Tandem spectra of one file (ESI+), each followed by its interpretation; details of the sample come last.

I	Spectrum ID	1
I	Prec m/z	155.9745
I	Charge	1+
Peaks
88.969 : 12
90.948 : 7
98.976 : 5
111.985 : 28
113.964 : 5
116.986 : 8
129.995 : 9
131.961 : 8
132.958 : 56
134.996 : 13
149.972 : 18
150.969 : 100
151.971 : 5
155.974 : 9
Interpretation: Likely inorganic or metal-containing ion. Retention time: 0.2 min.

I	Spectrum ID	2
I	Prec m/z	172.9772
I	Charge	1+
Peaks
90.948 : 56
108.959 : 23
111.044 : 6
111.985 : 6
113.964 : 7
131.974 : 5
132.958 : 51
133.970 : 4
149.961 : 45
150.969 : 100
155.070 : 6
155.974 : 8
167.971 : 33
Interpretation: Likely inorganic or metal-containing ion. Retention time: 0.2 min.

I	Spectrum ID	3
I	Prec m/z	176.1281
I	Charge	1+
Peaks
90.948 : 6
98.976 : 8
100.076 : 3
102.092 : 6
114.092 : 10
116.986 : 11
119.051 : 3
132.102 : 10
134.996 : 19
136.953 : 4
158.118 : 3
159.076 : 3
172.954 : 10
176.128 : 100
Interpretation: Likely formula C8H17NO3 ([M+H]+, ion C8H18NO3+). Retention time: 0.3 min.

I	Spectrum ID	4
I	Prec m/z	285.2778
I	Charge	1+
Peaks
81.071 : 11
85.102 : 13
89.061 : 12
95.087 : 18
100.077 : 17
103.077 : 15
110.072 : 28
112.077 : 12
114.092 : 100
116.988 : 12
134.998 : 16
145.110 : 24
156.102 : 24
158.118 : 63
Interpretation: Tentative composition C18H37O2+. Some main peaks are unassigned, so the spectrum may be mixed. Retention time: 0.3 min.

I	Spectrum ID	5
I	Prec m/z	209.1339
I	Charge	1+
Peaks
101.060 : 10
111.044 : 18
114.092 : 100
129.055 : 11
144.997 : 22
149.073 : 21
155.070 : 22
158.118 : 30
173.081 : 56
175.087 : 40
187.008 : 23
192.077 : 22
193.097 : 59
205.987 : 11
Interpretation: Unassigned. Retention time: 0.3 min.

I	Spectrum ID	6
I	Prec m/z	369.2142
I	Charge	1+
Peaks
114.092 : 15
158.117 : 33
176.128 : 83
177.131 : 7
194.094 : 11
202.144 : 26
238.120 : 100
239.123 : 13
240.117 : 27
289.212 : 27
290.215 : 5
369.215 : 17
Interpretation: Formula candidates: C17H29N4O5+ (score 0.10, explains 76%). Retention time: 0.3 min.

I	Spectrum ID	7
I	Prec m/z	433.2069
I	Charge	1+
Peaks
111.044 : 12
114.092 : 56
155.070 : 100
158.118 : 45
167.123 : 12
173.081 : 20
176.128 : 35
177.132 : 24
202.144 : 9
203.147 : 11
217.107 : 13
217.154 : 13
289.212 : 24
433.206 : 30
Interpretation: Tentative composition C20H33O10+. This scan alone may not settle the call. Some main peaks are unassigned, so the spectrum may be mixed. Retention time: 0.3 min.

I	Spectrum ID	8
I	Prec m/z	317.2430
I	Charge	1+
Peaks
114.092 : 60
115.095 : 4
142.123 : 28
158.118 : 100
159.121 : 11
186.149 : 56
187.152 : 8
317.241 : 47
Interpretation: Formula candidates: C16H33N2O4+ (score 0.23, explains 80%). Retention time: 0.3 min.

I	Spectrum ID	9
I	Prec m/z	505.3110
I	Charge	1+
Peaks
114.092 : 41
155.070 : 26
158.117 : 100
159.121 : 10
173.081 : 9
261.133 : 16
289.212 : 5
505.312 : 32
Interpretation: Tentative composition C24H45N2O9+. Retention time: 0.3 min.
Assigned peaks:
  505.312 C24H45N2O9+ precursor
  289.212 C14H29N2O4+
  261.133 C12H21O6+
  158.117 C8H16NO2+
  114.092 C6H12NO+

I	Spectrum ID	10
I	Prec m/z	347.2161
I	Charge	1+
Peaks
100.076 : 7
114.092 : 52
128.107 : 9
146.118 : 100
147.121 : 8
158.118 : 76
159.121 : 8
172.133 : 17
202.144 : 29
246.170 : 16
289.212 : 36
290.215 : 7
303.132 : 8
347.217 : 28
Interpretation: Formula candidates: C16H31N2O6+ (score 0.08, explains 78%). Retention time: 0.3 min.

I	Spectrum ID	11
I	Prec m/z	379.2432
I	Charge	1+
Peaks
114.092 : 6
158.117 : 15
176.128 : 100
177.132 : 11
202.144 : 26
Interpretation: Formula candidates: C17H35N2O7+ (score 0.22, explains 76%). Retention time: 0.4 min.

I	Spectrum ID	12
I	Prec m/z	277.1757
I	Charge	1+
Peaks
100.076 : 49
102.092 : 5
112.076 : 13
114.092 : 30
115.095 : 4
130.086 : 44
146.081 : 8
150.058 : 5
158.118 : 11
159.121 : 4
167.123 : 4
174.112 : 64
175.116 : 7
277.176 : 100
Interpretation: Likely formula C12H24N2O5 ([M+H]+, ion C12H25N2O5+). Likely class: Oxazinanes. Retention time: 0.4 min.
Assigned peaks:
  277.176 C12H25N2O5+ precursor
  174.112 C8H16NO3+ (loss of C4H9NO2)
  158.118 C8H16NO2+ (loss of C4H9NO3)
  146.081 C6H12NO3+ (loss of C6H13NO2)
  130.086 C6H12NO2+ (loss of C6H13NO3)
  114.092 C6H12NO+ (loss of C6H13NO4)
  112.076 C6H10NO+ (loss of C6H15NO4)
  102.092 C5H12NO+ (loss of C7H13NO4)
  100.076 C5H10NO+ (loss of C7H15NO4)
Possible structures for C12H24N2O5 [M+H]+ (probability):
  [O-][N+]1(CCOCC[N+]2([O-])CCOCC2)CCOCC1 (in silico), p=15%
  4-[2-(2-morpholin-4-yloxyethoxy)ethoxy]morpholine, C(CON1CCOCC1)OCCON1CCOCC1, p=4%
  other, p=81%

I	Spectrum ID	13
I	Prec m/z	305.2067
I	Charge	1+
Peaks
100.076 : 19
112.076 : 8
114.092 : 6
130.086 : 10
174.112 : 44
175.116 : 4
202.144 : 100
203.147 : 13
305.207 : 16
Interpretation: Formula candidates: C14H29N2O5+ (score 0.55, explains 83%). If right, neutral C14H28N2O5, [M+H]+. Under C14H29N2O5+: peaks explained: 202.144 C10H20NO3+, 174.112 C8H16NO3+, 130.086 C6H12NO2+, 114.092 C6H12NO+, 112.076 C6H10NO+, 100.076 C5H10NO+. Retention time: 0.4 min.

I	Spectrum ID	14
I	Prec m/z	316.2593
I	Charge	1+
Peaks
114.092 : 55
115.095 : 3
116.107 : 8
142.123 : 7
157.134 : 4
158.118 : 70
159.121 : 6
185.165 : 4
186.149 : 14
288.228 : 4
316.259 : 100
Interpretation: Formula candidates: C16H34N3O3+ (score 0.19, explains 87%). Retention time: 0.4 min.

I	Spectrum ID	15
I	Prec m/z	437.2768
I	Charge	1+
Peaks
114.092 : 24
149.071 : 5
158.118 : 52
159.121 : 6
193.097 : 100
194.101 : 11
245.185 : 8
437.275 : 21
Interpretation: Tentative composition C22H37N4O5+. Retention time: 0.4 min.
Assigned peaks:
  437.275 C22H37N4O5+ precursor
  245.185 C12H25N2O3+ (loss of C10H12N2O2)
  193.097 C10H13N2O2+
  158.118 C8H16NO2+
  149.071 C8H9N2O+
  114.092 C6H12NO+

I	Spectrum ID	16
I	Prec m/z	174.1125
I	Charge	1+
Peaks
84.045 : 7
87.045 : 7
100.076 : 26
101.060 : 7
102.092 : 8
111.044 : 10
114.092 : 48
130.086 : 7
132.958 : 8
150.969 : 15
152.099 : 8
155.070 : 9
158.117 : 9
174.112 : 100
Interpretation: Likely formula C8H15NO3 ([M+H]+, ion C8H16NO3+). Retention time: 0.5 min.
Assigned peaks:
  174.112 C8H16NO3+ precursor
  130.086 C6H12NO2+ (loss of C2H4O)
  114.092 C6H12NO+ (loss of C2H4O2)
  111.044 C6H7O2+ (loss of C2H9NO)
  102.092 C5H12NO+ (loss of C3H4O2)
  101.060 C5H9O2+ (loss of C3H7NO)
  100.076 C5H10NO+ (loss of C3H6O2)
  87.045 C4H7O2+ (loss of C4H9NO)
  84.045 C4H6NO+ (loss of C4H10O2)

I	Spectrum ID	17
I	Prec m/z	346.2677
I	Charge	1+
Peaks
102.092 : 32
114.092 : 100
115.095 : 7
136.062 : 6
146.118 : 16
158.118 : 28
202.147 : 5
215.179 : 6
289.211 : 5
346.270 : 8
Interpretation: Formula candidates: C17H36N3O4+ (score 0.11, explains 77%). Retention time: 0.5 min.

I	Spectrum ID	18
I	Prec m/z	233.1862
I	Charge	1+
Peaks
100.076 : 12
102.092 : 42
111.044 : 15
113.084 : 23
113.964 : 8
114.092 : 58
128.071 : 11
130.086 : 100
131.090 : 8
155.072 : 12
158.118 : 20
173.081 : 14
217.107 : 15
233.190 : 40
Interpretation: Tentative composition C11H25N2O3+. Retention time: 0.5 min.
Assigned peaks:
  158.118 C8H16NO2+ (loss of C3H9NO)
  130.086 C6H12NO2+ (loss of C5H13NO)
  128.071 C6H10NO2+ (loss of C5H15NO)
  114.092 C6H12NO+ (loss of C5H13NO2)
  111.044 C6H7O2+ (loss of C5H18N2O)
  102.092 C5H12NO+ (loss of C6H13NO2)
  100.076 C5H10NO+ (loss of C6H15NO2)

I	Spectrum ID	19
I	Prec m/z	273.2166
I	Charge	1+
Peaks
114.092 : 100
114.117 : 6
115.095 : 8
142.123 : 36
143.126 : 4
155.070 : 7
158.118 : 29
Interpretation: Formula candidates: C14H29N2O3+ (score 0.39, explains 74%). Retention time: 0.5 min.

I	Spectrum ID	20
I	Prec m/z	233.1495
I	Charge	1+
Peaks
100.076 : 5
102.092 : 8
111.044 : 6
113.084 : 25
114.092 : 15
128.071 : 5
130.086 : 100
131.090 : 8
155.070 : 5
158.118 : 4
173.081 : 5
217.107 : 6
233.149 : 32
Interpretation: Likely formula C10H20N2O4 ([M+H]+, ion C10H21N2O4+). Retention time: 0.5 min.
Assigned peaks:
  233.149 C10H21N2O4+ precursor
  158.118 C8H16NO2+ (loss of C2H5NO2)
  130.086 C6H12NO2+ (loss of C4H9NO2)
  128.071 C6H10NO2+ (loss of C4H11NO2)
  114.092 C6H12NO+ (loss of C4H9NO3)
  111.044 C6H7O2+ (loss of C4H14N2O2)
  102.092 C5H12NO+ (loss of C5H9NO3)
  100.076 C5H10NO+ (loss of C5H11NO3)
Possible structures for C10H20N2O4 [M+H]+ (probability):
  [O-][N+]1(CC[N+]2([O-])CCOCC2)CCOCC1 (in silico), p=12%
  other, p=88%

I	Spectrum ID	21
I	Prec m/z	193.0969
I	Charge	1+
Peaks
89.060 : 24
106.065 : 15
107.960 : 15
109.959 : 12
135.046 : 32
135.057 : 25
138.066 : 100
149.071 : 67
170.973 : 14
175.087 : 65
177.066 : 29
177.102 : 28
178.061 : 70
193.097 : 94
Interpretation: Likely formula C10H12N2O2 ([M+H]+, ion C10H13N2O2+). Retention time: 0.6 min.
Assigned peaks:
  193.097 C10H13N2O2+ precursor
  177.066 C9H9N2O2+ (loss of CH4)
  175.087 C10H11N2O+ (loss of H2O)
  149.071 C8H9N2O+ (loss of C2H4O)
  135.057 C7H7N2O+ (loss of C3H6O)
  135.046 C8H7O2+ (loss of C2H6N2)
  106.065 C7H8N+ (loss of C3H5NO2)

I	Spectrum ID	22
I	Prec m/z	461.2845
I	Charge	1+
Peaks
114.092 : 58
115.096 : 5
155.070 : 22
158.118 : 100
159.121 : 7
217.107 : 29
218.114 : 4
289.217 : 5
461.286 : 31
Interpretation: Formula candidates: C26H41N2O3S+ (score 0.19, explains 90%); C22H41N2O8+ (score 0.11, explains 84%). Retention time: 0.6 min.

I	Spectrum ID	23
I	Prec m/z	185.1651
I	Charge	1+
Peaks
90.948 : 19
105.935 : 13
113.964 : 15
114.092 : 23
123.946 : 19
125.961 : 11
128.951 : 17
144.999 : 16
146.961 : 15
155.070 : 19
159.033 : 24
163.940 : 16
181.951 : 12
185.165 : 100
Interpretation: Tentative composition C10H21N2O+. This scan alone may not settle the call. Some main peaks are unassigned, so the spectrum may be mixed. Retention time: 0.6 min.

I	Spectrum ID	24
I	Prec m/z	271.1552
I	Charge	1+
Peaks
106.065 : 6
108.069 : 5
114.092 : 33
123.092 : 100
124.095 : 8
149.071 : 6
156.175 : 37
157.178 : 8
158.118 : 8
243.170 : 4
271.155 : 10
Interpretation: Tentative composition C15H19N4O+. Retention time: 0.6 min.
Assigned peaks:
  271.155 C15H19N4O+ precursor
  149.071 C8H9N2O+ (loss of C7H10N2)
  123.092 C7H11N2+ (loss of C8H8N2O)
  114.092 C6H12NO+ (loss of C9H7N3)
  106.065 C7H8N+ (loss of C8H11N3O)
Possible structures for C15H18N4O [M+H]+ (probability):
  1,3-bis(5-amino-2-methylphenyl)urea, Cc1ccc(N)cc1NC(=O)Nc1cc(N)ccc1C, p=45%
  1,3-bis(3-amino-4-methylphenyl)urea, Cc1ccc(NC(=O)Nc2ccc(C)c(N)c2)cc1N, p=5%
  1,3-bis(3-amino-2-methylphenyl)urea, Cc1c(N)cccc1NC(=O)Nc1cccc(N)c1C, p=3%
  other, p=47%

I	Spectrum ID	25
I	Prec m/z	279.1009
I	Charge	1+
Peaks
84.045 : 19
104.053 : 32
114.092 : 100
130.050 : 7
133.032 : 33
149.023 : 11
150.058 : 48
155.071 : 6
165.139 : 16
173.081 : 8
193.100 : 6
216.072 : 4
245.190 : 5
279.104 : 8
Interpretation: [M+H]+ of C10H18N2O5S; probably gamma-Glutamylmethionine, CSCCC(NC(=O)CCC(N)C(=O)O)C(=O)O or a near isomer. Likely class: Carboxylic acids and derivatives. Retention time: 0.6 min.
Assigned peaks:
  279.104 C10H19N2O5S+ precursor
  193.100 C7H17N2O2S+ (loss of C3H2O3)
  150.058 C5H12NO2S+ (loss of C5H7NO3)
  149.023 C8H5O3+ (loss of C2H14N2O2S)
  133.032 C5H9O2S+ (loss of C5H10N2O3)
  130.050 C5H8NO3+ (loss of C5H11NO2S)
  114.092 C6H12NO+ (loss of C4H7NO4S)
  104.053 C4H10NS+ (loss of C6H9NO5)
  84.045 C4H6NO+ (loss of C6H13NO4S)
Possible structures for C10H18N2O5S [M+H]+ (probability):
  gamma-Glutamylmethionine, CSCCC(NC(=O)CCC(N)C(=O)O)C(=O)O, p=28%
  other, p=72%

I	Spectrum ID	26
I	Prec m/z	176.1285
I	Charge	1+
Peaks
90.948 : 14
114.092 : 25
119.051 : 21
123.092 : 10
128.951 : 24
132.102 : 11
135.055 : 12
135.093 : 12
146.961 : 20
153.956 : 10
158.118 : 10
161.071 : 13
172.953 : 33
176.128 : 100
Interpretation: Composition C8H18NO3+; not identified further. This scan alone may not settle the call. Retention time: 0.6 min.

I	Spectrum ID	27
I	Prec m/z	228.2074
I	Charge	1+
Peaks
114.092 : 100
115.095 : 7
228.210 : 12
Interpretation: Tentative composition C12H26N3O+. Retention time: 0.7 min.
Assigned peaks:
  228.210 C12H26N3O+ precursor
  114.092 C6H12NO+ (loss of C6H14N2)

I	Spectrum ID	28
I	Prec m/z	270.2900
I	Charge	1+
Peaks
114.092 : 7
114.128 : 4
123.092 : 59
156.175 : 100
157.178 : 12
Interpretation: Tentative composition C16H36N3+. Retention time: 0.7 min.
Assigned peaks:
  156.175 C10H22N+ (loss of C6H14N2)
  114.128 C7H16N+ (loss of C9H20N2)

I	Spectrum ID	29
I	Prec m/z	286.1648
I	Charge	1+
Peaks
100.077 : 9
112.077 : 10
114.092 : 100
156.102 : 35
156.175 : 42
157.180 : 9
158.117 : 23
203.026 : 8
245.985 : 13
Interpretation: Formula candidates: C14H24NO5+ (score 0.69, explains 62%). Under C14H24NO5+: assigned ions: 158.117 C8H16NO2+, 156.175 C10H22N+, 156.102 C8H14NO2+, 114.092 C6H12NO+, 112.077 C6H10NO+, 100.077 C5H10NO+. Retention time: 0.7 min.

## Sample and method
Organism: Homo sapiens
Mass spectrometer: Q Exactive
Preparation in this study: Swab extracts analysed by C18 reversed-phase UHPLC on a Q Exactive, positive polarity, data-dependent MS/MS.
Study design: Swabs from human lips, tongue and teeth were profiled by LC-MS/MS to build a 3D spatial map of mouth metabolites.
Method: C18 RP-UHPLC, Q Exactive, positive mode
Material: mouth swab
Study: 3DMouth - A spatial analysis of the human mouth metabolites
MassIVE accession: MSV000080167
